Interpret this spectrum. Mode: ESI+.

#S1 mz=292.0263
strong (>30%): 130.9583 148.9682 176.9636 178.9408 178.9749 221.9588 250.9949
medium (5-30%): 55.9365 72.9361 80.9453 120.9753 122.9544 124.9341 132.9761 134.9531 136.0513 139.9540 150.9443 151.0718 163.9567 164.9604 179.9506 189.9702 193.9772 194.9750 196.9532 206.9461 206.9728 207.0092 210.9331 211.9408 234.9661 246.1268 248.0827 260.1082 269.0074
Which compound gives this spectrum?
Reads as inorganic or metal-containing ion. A better scan would help confirm this. It comes off at 554 s.

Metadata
Source given for the study: vinegar
Instrument: Agilent 5977B,  TripleTOF5600
Material: commercial vinegar
Title: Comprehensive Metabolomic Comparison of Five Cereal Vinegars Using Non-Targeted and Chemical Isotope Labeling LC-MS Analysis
